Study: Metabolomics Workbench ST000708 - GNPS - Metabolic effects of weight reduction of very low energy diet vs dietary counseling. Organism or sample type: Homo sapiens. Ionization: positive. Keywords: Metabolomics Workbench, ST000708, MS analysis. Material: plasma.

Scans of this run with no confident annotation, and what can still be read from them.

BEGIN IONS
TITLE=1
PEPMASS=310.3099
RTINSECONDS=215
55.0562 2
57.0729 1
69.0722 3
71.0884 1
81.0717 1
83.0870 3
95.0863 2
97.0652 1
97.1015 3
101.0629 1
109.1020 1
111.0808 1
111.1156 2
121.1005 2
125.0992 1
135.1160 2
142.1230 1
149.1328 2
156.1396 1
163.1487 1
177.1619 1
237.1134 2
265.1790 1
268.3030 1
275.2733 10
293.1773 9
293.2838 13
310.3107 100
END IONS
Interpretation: Assigned ions: 293.2838 C20H37O+, 275.2733 C20H35+. Ion formula probably C20H40NO+.

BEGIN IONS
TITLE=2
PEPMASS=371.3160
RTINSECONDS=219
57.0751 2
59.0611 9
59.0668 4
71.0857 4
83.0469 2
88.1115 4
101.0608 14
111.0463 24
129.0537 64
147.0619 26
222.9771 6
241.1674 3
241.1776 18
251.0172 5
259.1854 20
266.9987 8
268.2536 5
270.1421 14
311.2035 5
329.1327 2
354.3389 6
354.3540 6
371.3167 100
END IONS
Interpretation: The ion is C22H43O4+. This scan alone may not settle the call.

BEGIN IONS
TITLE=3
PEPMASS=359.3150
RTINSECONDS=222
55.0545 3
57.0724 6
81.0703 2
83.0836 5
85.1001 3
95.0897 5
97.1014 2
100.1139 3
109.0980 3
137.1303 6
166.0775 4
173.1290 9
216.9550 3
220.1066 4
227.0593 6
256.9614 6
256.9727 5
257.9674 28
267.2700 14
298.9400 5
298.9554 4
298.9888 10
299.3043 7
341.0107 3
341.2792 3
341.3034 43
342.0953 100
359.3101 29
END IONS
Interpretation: Peaks explained: 341.3034 C21H41O3+, 267.2700 C18H35O+. Ion formula probably C21H43O4+.

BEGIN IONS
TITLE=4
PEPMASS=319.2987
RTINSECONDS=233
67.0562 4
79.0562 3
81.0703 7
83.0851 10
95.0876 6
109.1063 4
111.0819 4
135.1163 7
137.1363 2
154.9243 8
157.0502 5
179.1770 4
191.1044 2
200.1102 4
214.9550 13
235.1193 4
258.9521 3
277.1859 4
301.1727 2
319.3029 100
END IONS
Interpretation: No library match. No confident formula. By mass alone: 135.1163 C10H15+, 83.0851 C6H11+, 81.0703 C6H9+.

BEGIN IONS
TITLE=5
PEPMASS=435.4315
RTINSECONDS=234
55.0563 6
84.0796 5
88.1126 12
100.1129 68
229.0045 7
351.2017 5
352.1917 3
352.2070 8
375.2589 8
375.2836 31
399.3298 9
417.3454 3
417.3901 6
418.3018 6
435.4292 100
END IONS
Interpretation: Ion formula probably C28H55N2O+. This scan alone may not settle the call.

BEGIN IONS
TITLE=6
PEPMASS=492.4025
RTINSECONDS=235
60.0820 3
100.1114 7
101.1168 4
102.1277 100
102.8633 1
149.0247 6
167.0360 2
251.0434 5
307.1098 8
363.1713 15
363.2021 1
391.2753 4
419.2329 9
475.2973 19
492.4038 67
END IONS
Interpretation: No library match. No confident formula. By mass alone: 102.1277 C6H16N+, 100.1114 C6H14N+.

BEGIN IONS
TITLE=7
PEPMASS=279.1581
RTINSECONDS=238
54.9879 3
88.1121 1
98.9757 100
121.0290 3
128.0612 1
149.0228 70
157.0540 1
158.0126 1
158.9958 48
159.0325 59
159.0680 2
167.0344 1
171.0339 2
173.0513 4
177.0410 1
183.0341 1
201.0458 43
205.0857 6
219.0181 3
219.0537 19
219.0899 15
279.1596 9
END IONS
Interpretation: Probably not a sample metabolite as such: calcium adduct ion, CaC10H27N2O4+.

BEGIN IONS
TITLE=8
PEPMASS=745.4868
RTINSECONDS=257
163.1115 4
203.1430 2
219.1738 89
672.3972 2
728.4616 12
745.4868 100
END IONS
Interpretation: Fragments: 728.4616 C44H62N3O6+, 219.1738 C15H23O+, 163.1115 C11H15O+. Tentatively CC(C)(C)c1cc(Cn2c(=O)n(Cc3cc(C(C)(C)C)c(O)c(C(C)(C)C)c3)c(=O)n(Cc3cc(C(C)(C)C)c(O)c(C(C)(C)C)c3)c2=O)ccc1O (C44H61N3O6, [M+NH4]+). Likely class: Benzene and substituted derivatives.
Ranked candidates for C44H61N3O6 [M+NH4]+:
- CC(C)(C)c1cc(Cn2c(=O)n(Cc3cc(C(C)(C)C)c(O)c(C(C)(C)C)c3)c(=O)n(Cc3cc(C(C)(C)C)c(O)c(C(C)(C)C)c3)c2=O)ccc1O, p=67%
- not listed, p=33%

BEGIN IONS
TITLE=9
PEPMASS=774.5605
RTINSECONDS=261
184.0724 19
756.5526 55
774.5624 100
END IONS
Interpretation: Fragments: 756.5526 C42H79NO8P+, 184.0724 C5H15NO4P+. Probably PC 34:2;O, C42H80NO9P, as [M+H]+.

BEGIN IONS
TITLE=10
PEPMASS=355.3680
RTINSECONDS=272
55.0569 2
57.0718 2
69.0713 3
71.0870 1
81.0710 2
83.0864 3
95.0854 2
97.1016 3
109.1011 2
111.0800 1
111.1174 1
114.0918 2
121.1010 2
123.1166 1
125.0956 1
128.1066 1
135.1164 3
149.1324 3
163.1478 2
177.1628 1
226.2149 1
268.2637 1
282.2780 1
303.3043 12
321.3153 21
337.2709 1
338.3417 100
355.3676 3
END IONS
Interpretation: Ion formula probably C22H47N2O+.

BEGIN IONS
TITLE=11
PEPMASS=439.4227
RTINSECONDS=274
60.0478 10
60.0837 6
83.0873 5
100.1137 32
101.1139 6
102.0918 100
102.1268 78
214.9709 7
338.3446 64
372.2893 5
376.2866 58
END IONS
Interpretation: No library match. No confident formula. By mass alone: 102.1268 C6H16N+, 102.0918 C5H12NO+.

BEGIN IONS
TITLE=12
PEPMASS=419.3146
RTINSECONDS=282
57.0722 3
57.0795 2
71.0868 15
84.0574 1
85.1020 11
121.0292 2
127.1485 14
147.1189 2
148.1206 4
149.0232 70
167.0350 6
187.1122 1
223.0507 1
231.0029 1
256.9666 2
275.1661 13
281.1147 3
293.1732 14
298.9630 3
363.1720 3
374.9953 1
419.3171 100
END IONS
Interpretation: Fragments: 293.1732 C17H25O4+, 149.0232 C8H5O3+. Likely Diisononyl phthalate, CC(C)CCCCCCOC(=O)c1ccccc1C(=O)OCCCCCCC(C)C or a close isomer (C26H42O4, [M+H]+). Likely class: Benzene and substituted derivatives.
Ranked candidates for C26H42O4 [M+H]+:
- Diisononyl phthalate, CC(C)CCCCCCOC(=O)c1ccccc1C(=O)OCCCCCCC(C)C, p=44%
- Bis(3,5,5-trimethylhexyl) phthalate, CC(CCOC(=O)c1ccccc1C(=O)OCCC(C)CC(C)(C)C)CC(C)(C)C, p=8%
- not listed, p=48%

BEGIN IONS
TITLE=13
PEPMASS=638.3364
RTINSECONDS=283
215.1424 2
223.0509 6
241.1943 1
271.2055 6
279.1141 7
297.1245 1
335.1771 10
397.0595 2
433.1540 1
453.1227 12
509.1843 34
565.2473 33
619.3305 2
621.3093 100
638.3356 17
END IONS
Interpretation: Assigned ions: 621.3093 C33H51O7P2+, 565.2473 C29H43O7P2+, 509.1843 C25H35O7P2+, 453.1227 C21H27O7P2+. Ion formula probably C33H54NO7P2+.
Ranked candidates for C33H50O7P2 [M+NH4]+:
- CC(C)(C)c1ccc(OP2OCC3(CO2)COP(=O)(Oc2ccc(C(C)(C)C)cc2C(C)(C)C)OC3)c(C(C)(C)C)c1, p=39%
- not listed, p=61%

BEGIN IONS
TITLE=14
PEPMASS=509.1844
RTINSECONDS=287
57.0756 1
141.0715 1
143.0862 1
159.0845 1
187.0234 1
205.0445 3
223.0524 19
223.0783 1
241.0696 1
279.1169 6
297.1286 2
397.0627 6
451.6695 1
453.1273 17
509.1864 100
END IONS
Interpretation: Likely metal adduct ion.

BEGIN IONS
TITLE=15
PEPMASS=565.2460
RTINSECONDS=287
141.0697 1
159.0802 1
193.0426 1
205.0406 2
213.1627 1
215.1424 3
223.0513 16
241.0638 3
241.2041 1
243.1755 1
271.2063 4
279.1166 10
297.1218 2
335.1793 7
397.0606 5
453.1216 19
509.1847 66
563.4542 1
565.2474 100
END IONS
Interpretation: Fragments: 509.1847 C25H35O7P2+, 453.1216 C21H27O7P2+, 279.1166 C22H15+, 223.0513 C11H12O3P+. Ion formula probably C29H43O7P2+.

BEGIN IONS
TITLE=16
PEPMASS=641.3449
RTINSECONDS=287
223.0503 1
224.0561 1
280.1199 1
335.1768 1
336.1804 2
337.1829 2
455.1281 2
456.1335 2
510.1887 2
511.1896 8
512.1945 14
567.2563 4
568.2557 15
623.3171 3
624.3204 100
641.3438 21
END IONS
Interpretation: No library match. No confident formula. Losses from the precursor: NH3 to 624.3204.

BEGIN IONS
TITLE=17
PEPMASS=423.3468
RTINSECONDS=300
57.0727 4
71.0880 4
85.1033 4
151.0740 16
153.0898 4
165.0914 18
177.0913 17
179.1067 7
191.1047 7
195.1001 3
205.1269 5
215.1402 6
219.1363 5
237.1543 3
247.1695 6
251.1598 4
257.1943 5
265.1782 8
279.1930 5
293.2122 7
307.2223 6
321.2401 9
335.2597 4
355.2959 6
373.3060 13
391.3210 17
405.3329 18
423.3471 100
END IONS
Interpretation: Ion formula probably C26H47O4+. This scan alone may not settle the call.

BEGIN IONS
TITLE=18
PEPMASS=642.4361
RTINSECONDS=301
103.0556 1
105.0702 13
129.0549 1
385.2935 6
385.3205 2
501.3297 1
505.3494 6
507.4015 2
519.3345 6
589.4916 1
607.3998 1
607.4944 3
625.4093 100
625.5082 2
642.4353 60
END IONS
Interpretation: Main product ions: 625.4093 C38H57O7+, 385.2935 C22H41O5+, 105.0702 C8H9+. Ion formula probably C38H60NO7+.
Ranked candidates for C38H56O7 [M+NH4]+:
- CCCCCCCCCCCCCCCC(=O)OCC(O)C1OC(c2ccc(C)cc2)OC2COC(c3ccc(C)cc3)OC21 (in silico), p=10%
- not listed, p=90%

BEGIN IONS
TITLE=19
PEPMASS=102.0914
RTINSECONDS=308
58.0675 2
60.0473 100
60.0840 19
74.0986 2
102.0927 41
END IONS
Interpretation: Ion formula probably C5H12NO+. Much of the strong signal is not assigned to this ion.
